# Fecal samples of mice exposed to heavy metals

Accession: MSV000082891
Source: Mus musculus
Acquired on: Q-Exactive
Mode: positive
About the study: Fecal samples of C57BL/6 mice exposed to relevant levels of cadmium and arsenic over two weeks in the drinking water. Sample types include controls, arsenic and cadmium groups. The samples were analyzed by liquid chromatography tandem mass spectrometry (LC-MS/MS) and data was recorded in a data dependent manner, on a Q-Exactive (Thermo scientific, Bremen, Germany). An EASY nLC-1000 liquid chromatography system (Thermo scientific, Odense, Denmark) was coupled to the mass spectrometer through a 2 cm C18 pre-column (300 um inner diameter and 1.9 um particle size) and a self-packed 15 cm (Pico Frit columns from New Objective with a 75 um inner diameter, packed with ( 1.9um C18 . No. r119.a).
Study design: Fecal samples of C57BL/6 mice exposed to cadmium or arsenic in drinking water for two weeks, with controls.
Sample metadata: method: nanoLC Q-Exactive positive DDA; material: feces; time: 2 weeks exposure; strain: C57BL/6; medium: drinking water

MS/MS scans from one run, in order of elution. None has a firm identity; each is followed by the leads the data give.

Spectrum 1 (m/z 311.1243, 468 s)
mz=70.066; h=13; id=C4H8N+
mz=84.045; h=9; id=C4H6NO+
mz=84.082; h=14; id=C5H10N+
mz=100.076; h=6; id=C5H10NO+
mz=101.060; h=18; id=C5H9O2+
mz=110.072; h=4
mz=116.071; h=7; id=C5H10NO2+ (C9H9NO4 lost)
mz=118.087; h=100; id=C5H12NO2+ (C9H7NO4 lost)
mz=130.050; h=6; id=C5H8NO3+ (C9H11NO3 lost)
mz=130.087; h=4; id=C6H12NO2+ (C8H7NO4 lost)
mz=136.076; h=23; id=C8H10NO+ (C6H9NO5 lost)
mz=165.055; h=49; id=C9H9O3+ (C5H10N2O3 lost)
mz=182.082; h=25; id=C9H12NO3+ (C5H7NO3 lost)
mz=195.066; h=41; id=C10H11O4+ (C4H8N2O2 lost)
mz=294.098; h=4; id=C14H16NO6+ (NH3 lost)
Assignment: Likely Glutamyltyrosine, NC(CCC(=O)NC(Cc1ccc(O)cc1)C(=O)O)C(=O)O or a close isomer (C14H18N2O6, [M+H]+). Class: Carboxylic acids and derivatives. Confidence 0.88.
Ranked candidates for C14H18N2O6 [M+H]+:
Glutamyltyrosine, NC(CCC(=O)NC(Cc1ccc(O)cc1)C(=O)O)C(=O)O 0.18
NC(=O)CCC(NC(Cc1ccc(O)cc1)C(=O)O)C(=O)O 0.17
not listed 0.65

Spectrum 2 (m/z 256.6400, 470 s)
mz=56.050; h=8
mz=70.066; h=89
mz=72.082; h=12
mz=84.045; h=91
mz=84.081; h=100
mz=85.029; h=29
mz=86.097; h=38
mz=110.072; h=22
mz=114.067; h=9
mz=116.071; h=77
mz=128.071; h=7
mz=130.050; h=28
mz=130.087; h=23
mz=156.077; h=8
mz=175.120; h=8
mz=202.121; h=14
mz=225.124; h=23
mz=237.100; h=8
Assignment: Fragments with one fitting formula: 56.050 C3H6N+.

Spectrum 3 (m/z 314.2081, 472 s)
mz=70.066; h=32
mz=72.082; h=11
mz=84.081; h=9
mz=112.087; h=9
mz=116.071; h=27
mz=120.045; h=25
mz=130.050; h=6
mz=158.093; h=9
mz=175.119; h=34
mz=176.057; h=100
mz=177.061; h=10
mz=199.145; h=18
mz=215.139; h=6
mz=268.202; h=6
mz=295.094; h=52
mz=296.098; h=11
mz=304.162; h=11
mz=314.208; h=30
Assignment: Ion formula C15H28N3O4+; adduct and structure open. A better scan would help confirm this.

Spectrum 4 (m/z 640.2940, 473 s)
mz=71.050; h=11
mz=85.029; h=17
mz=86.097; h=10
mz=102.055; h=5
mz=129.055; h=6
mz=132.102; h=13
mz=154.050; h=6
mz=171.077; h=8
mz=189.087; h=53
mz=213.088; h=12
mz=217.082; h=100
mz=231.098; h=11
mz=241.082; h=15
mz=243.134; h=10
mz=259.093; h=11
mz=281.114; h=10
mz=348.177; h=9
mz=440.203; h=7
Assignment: Fragments with one fitting formula: 171.077 C7H11N2O3+, 86.097 C5H12N+, 85.029 C4H5O2+, 71.050 C4H7O+.

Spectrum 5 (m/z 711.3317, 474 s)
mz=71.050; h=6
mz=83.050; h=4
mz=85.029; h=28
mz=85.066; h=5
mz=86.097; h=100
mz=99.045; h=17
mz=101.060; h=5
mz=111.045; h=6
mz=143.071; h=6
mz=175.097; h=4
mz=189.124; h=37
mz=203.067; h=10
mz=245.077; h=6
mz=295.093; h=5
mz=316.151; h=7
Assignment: Formula candidates: C32H52N2NaO14+ (100% of fragment height). Fragments with one fitting formula: 111.045 C6H7O2+, 101.060 C5H9O2+, 99.045 C5H7O2+, 86.097 C5H12N+, 85.066 C5H9O+, 85.029 C4H5O2+, 71.050 C4H7O+.

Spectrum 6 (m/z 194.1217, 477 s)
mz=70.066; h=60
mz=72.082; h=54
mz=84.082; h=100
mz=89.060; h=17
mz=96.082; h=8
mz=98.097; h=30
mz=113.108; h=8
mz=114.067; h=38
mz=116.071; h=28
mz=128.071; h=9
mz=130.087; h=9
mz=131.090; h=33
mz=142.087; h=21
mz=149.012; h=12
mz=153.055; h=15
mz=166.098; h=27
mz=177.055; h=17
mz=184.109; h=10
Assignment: Formula candidates: C8H20NO2S+ (58% of fragment height). Fragments with one fitting formula: 89.060 C4H9O2+, 72.082 C4H10N+.

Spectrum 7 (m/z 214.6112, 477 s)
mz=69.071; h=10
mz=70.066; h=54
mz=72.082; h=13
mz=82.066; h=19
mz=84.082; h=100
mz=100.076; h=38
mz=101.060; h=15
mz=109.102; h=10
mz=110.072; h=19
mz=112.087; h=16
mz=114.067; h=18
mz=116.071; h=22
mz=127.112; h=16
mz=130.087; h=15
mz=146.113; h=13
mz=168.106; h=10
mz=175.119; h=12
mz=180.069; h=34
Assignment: Unknown.

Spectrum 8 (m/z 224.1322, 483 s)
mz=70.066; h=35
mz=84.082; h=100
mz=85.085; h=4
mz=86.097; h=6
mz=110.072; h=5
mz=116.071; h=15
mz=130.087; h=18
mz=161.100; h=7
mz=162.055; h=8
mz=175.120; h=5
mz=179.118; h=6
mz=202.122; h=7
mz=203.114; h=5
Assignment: Formula candidates: C9H22NO3S+ (56% of fragment height). Fragments with one fitting formula: 86.097 C5H12N+.

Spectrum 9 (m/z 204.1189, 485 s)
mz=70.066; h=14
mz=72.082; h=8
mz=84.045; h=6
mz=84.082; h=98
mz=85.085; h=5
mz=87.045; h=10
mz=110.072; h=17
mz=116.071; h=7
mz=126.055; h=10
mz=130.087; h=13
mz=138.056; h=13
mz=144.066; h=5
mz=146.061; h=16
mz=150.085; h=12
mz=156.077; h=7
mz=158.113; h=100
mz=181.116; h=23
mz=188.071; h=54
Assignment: Neutral losses: CH2O2 to 158.113. Fragments with one fitting formula: 84.082 C5H10N+, 84.045 C4H6NO+, 72.082 C4H10N+, 70.066 C4H8N+.

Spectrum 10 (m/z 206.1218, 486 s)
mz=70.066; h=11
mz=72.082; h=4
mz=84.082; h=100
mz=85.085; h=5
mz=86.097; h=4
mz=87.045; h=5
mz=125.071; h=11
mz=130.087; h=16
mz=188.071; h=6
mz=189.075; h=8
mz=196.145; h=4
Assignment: Formula candidates: C9H20NO2S+ (48% of fragment height). Fragments with one fitting formula: 130.087 C6H12NO2+, 87.045 C4H7O2+, 84.082 C5H10N+, 70.066 C4H8N+.

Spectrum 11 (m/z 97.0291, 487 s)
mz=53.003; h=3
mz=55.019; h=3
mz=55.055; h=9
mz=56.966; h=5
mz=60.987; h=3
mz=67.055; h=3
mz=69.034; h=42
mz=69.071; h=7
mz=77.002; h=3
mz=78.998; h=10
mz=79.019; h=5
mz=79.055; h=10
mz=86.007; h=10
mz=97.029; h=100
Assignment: Tentative composition C5H5O2+.

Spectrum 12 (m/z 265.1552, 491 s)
mz=70.066; h=8; id=C4H8N+ (C10H13NO3 lost)
mz=72.082; h=8; id=C4H10N+ (C10H11NO3 lost)
mz=84.082; h=22; id=C5H10N+ (C9H11NO3 lost)
mz=86.097; h=4; id=C5H12N+ (C9H9NO3 lost)
mz=89.108; h=5; id=C4H13N2+ (C10H8O3 lost)
mz=110.072; h=5
mz=116.071; h=4; id=C5H10NO2+ (C9H11NO lost)
mz=122.072; h=41
mz=130.087; h=5; id=C6H12NO2+ (C8H9NO lost)
mz=144.048; h=10
mz=145.029; h=6; id=C9H5O2+ (C5H16N2O lost)
mz=177.055; h=100; id=C10H9O3+ (C4H12N2 lost)
mz=248.129; h=9; id=C14H18NO3+ (NH3 lost)
mz=265.155; h=10; id=C14H21N2O3+ precursor
Assignment: Tentatively Feruloylputrescine, COc1cc(C=CC(=O)NCCCCN)ccc1O (C14H20N2O3, [M+H]+). Class: Cinnamic acids and derivatives. Confidence 0.65.
Ranked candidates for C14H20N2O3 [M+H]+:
Feruloylputrescine, COc1cc(C=CC(=O)NCCCCN)ccc1O 0.65
COc1ccc(C=CC(=O)NCCCCN)cc1O 0.07
not listed 0.28

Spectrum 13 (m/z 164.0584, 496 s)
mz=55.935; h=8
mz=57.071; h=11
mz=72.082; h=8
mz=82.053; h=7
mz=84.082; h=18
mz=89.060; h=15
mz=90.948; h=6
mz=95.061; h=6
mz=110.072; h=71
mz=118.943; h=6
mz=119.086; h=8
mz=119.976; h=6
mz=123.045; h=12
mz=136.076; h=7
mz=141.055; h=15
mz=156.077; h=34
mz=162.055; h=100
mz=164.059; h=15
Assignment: Fragments with one fitting formula: 123.045 C7H7O2+, 95.061 C5H7N2+, 84.082 C5H10N+, 72.082 C4H10N+, 57.071 C4H9+.

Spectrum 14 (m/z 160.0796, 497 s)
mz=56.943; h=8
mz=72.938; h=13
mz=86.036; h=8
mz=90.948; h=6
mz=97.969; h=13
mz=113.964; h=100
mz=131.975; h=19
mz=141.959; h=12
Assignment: Likely inorganic or metal-containing ion. Confidence 0.80.

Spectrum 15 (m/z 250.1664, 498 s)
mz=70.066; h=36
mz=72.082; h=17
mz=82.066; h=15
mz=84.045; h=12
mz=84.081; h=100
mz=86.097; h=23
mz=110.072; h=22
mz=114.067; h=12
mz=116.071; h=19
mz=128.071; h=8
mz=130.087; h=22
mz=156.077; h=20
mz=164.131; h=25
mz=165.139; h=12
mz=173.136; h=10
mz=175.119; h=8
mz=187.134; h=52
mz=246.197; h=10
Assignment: Fragments with one fitting formula: 165.139 C10H17N2+, 116.071 C5H10NO2+, 114.067 C4H8N3O+, 110.072 C5H8N3+, 86.097 C5H12N+, 84.081 C5H10N+, 72.082 C4H10N+, 70.066 C4H8N+.

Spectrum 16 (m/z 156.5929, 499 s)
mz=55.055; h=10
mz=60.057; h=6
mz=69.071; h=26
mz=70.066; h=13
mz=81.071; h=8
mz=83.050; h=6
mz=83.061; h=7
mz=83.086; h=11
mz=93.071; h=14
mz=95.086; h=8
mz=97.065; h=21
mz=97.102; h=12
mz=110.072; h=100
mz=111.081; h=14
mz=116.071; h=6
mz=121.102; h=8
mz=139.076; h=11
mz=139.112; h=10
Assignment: No confident match or formula.

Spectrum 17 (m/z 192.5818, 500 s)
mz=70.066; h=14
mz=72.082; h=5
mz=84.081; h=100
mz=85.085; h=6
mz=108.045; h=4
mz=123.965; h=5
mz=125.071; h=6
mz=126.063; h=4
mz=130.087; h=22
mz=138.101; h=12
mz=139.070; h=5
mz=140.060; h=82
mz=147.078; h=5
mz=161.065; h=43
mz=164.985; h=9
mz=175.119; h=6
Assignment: No confident match or formula.

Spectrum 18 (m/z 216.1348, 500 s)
mz=70.066; h=40; id=C4H8N+ (C5H10N2O3 lost)
mz=72.082; h=9; id=C4H10N+ (C5H8N2O3 lost)
mz=84.045; h=6; id=C4H6NO+ (C5H12N2O2 lost)
mz=84.082; h=100; id=C5H10N+ (C4H8N2O3 lost)
mz=86.036; h=10
mz=86.097; h=6; id=C5H12N+ (C4H6N2O3 lost)
mz=110.072; h=15; id=C5H8N3+ (C4H10O3 lost)
mz=111.045; h=12; id=C6H7O2+ (C3H11N3O lost)
mz=116.071; h=16; id=C5H10NO2+ (C4H8N2O lost)
mz=130.087; h=18; id=C6H12NO2+ (C3H6N2O lost)
mz=152.082; h=6; id=C7H10N3O+ (C2H8O2 lost)
mz=153.103; h=7; id=C8H13N2O+ (CH5NO2 lost)
mz=155.071; h=16; id=C8H11O3+ (CH7N3 lost)
mz=156.077; h=7; id=C6H10N3O2+ (C3H8O lost)
mz=173.081; h=24
mz=175.120; h=6
mz=176.105; h=5
mz=199.181; h=7
Assignment: Tentative composition C9H18N3O3+. The call may need more than this one scan. Confidence 0.64.

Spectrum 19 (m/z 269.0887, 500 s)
mz=70.066; h=18; id=C4H8N+ (C6H5N3O5 lost)
mz=72.082; h=7; id=C4H10N+ (C6H3N3O5 lost)
mz=84.045; h=5; id=C4H6NO+ (C6H7N3O4 lost)
mz=84.082; h=40; id=C5H10N+ (C5H3N3O5 lost)
mz=86.097; h=8
mz=99.045; h=5; id=C5H7O2+ (C5H6N4O3 lost)
mz=110.072; h=100; id=C5H8N3+ (C5H5NO5 lost)
mz=114.067; h=4; id=C4H8N3O+ (C6H5NO4 lost)
mz=116.071; h=10; id=C5H10NO2+ (C5H3N3O3 lost)
mz=117.055; h=8; id=C5H9O3+ (C5H4N4O2 lost)
mz=130.087; h=10
mz=138.066; h=7; id=C6H8N3O+ (C4H5NO4 lost)
mz=153.041; h=62; id=C5H5N4O2+ (C5H8O3 lost)
mz=156.077; h=20; id=C6H10N3O2+ (C4H3NO3 lost)
mz=223.156; h=16
mz=251.152; h=11
Assignment: C10H13N4O5+; most likely C10H12N4O5 as [M+H]+. No structure assigned. Confidence 0.82.

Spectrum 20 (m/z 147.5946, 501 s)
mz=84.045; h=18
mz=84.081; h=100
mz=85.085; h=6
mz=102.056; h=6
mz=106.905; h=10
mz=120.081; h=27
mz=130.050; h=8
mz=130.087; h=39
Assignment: No annotation.

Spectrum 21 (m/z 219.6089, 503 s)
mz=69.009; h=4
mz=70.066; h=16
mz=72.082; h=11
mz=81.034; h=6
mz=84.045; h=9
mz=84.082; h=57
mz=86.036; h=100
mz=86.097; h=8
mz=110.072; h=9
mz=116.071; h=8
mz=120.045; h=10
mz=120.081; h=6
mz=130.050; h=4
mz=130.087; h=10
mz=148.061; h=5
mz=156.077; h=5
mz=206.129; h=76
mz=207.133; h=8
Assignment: Unknown.

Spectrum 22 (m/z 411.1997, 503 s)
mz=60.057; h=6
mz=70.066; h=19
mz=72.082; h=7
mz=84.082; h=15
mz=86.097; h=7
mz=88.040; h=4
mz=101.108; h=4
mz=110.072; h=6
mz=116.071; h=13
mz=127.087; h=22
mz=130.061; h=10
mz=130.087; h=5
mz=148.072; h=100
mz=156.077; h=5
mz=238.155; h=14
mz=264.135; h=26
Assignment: Fragments with one fitting formula: 156.077 C6H10N3O2+, 127.087 C6H11N2O+, 116.071 C5H10NO2+, 110.072 C5H8N3+, 86.097 C5H12N+, 84.082 C5H10N+, 72.082 C4H10N+, 70.066 C4H8N+.

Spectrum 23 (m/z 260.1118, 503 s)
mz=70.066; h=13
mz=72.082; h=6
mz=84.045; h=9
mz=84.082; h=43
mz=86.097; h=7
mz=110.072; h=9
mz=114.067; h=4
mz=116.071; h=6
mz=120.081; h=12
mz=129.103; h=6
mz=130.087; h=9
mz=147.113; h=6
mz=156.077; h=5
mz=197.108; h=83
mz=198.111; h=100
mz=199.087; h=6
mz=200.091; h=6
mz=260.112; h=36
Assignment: Tentative composition C14H15N2O3+. The selected precursor is its M+1 isotope peak. Confidence 0.67.

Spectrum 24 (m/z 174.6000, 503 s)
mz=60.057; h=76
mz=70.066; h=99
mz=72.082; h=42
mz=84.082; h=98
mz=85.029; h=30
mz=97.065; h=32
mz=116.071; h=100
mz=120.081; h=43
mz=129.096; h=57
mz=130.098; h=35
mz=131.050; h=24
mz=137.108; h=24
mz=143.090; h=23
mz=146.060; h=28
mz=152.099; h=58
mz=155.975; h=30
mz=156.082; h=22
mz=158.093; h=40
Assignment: No annotation.

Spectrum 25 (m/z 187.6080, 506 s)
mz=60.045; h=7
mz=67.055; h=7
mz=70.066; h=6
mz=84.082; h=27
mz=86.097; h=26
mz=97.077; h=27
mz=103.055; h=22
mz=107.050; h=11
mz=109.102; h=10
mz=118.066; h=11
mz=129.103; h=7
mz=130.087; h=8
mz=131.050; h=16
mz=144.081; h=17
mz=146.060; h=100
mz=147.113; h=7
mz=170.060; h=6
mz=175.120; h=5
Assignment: Not annotated.
